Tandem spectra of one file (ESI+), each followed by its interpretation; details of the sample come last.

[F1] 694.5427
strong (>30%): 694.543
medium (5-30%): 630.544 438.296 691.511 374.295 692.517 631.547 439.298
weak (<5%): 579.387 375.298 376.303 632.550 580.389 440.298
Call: Reads as inorganic or metal-containing ion. A better scan would help confirm this. Elutes at 640 s.

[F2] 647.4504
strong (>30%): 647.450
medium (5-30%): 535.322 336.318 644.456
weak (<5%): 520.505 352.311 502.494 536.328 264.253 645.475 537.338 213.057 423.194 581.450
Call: Tentative composition C36H64NaO8+. A better scan would help confirm this. Elutes at 602 s.

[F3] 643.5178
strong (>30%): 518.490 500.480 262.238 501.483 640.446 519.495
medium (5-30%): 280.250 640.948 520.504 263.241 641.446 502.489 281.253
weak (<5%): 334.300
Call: Tentative composition C36H72N2O5P+. Another ion of the same compound would help confirm this. Elutes at 569 s.

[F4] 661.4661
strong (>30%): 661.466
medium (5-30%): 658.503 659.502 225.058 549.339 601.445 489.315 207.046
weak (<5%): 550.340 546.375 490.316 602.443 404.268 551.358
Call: Tentative composition C37H66NaO8+. Elutes at 617 s.

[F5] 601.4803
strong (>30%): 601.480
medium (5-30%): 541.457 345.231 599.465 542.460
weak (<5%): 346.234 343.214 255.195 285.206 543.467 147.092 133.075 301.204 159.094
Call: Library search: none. No formula scored well. Mass differences fit C2H4O2 to 541.457. Low-mass fragments fit 147.092 C9H11N2+. Elutes at 633 s.

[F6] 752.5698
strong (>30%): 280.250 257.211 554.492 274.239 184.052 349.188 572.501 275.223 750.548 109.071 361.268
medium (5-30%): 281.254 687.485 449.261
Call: Tentative composition C43H78NO9+. Elutes at 563 s.

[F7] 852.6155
strong (>30%): 667.604 [C45H79O3+] 668.607
medium (5-30%): 184.053 669.611 428.308 85.067 127.120 632.528
weak (<5%): 687.478 71.049 [C4H7O+] 666.595 [C41H81NO3P+] 665.584 415.316 169.172
Call: Tentative composition C48H87NO9P+. Elutes at 570 s.

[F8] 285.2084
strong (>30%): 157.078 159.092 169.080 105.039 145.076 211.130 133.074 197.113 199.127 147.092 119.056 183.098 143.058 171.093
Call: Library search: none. No formula scored well. Low-mass fragments fit 159.092 C10H11N2+, 147.092 C9H11N2+, 145.076 C9H9N2+. Elutes at 609 s.

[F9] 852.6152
strong (>30%): 667.603 [C45H79O3+] 668.608 [C41H83NO3P+]
medium (5-30%): 184.052 669.613 428.307 85.067 113.103
weak (<5%): 141.138 309.304 71.048 632.532 127.120 425.301 99.087
Call: Tentative composition C48H87NO9P+. Elutes at 572 s.

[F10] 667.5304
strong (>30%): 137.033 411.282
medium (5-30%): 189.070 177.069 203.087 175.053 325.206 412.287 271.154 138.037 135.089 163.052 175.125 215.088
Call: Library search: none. No formula scored well. Elutes at 594 s.

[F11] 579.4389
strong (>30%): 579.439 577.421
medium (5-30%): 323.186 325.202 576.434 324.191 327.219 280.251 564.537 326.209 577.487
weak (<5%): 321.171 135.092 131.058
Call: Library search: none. No formula scored well. Low-mass fragments fit 135.092 C8H11N2+. Elutes at 627 s.

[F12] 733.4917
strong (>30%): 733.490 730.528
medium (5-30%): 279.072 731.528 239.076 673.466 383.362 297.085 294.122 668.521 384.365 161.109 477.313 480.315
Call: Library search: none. No formula scored well. Elutes at 600 s.

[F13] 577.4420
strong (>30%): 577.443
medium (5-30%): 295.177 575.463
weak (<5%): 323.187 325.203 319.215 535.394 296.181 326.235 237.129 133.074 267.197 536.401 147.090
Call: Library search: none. No formula scored well. Mass differences fit C3H6 to 535.394. Elutes at 608 s.

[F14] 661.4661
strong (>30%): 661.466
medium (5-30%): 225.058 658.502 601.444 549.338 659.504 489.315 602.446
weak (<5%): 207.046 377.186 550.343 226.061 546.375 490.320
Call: Tentative composition C37H66NaO8+. Elutes at 612 s.

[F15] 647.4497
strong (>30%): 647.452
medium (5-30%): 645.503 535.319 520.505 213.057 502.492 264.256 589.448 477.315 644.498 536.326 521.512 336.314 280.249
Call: Tentative composition C36H64NaO8+. A better scan would help confirm this. Elutes at 604 s.

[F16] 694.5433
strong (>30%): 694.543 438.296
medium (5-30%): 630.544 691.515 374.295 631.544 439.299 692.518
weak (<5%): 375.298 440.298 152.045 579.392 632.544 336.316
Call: Reads as inorganic or metal-containing ion. A better scan would help confirm this. Elutes at 638 s.

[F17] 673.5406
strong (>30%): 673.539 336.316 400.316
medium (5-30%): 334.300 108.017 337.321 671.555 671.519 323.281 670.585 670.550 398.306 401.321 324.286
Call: Tentative composition C42H73O6+. A better scan would help confirm this. Elutes at 631 s.

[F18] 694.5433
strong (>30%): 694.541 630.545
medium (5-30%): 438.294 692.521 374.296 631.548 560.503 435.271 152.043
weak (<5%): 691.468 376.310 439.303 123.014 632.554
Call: Reads as inorganic or metal-containing ion. A better scan would help confirm this. Elutes at 635 s.

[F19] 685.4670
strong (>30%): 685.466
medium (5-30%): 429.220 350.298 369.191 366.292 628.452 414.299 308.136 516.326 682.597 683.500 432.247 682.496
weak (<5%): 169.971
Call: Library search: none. No formula scored well. Elutes at 560 s.

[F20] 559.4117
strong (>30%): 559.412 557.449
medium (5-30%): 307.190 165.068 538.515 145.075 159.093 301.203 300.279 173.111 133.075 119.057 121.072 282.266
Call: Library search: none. No formula scored well. Elutes at 609 s.

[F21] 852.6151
strong (>30%): 667.605 [C45H79O3+] 668.607 184.051
medium (5-30%): 428.308 669.612 425.297 85.066 632.535 127.119 665.584 [C38H82O6P+]
weak (<5%): 415.312 850.697 169.174 185.056
Call: Tentative composition C48H87NO9P+. Elutes at 567 s.

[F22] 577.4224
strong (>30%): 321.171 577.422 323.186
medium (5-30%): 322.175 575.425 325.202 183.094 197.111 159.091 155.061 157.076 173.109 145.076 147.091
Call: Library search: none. No formula scored well. Low-mass fragments fit 159.091 C10H11N2+, 157.076 C10H9N2+, 147.091 C9H11N2+, 145.076 C9H9N2+. Elutes at 617 s.

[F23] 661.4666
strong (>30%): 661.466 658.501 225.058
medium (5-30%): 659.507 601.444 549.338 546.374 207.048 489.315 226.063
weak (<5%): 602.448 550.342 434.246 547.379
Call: Tentative composition C37H66NaO8+. Elutes at 615 s.

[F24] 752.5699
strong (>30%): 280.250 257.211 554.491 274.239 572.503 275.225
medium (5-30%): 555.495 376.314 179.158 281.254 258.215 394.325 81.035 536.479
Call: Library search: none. No formula scored well. Elutes at 561 s.

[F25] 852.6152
strong (>30%): 667.603 [C45H79O3+] 668.607
medium (5-30%): 184.052 669.609 428.310 519.358 [C31H52O4P+] 85.067
weak (<5%): 309.304 632.540 [C36H75NO5P+] 687.479 520.365 99.085 127.120 665.593
Call: Tentative composition C48H87NO9P+. Elutes at 569 s.

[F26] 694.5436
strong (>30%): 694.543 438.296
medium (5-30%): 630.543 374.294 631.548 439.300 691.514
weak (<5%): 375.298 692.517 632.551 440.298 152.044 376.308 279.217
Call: Reads as inorganic or metal-containing ion. A better scan would help confirm this. Elutes at 641 s.

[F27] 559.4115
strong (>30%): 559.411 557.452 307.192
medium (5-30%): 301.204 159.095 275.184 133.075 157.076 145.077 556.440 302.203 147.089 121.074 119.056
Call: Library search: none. No formula scored well. Low-mass fragments fit 157.076 C10H9N2+. Elutes at 611 s.

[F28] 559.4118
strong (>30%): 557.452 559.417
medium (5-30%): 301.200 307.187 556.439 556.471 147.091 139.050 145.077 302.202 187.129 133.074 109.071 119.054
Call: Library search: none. No formula scored well. Low-mass fragments fit 147.091 C9H11N2+, 139.050 C6H7N2O2+. Elutes at 613 s.

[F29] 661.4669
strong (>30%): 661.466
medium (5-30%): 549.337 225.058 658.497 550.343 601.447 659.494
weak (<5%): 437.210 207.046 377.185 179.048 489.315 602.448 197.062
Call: Tentative composition C37H66NaO8+. Elutes at 610 s.

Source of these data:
Organism or sample type: Sarcophyton glaucum
MS platform: maXis
Study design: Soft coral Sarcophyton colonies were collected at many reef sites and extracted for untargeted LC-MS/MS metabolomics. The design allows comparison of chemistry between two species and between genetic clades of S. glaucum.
Run details: latitude and longitude as deposited: 7.54 N, 134.47 E; extract: dichloromethane-methanol (1:1); method: C18 reverse phase, ESI positive, maXis; genotype: clade F; material: soft coral tissue, dried
Title: Sarcophyton coral samples from Palau
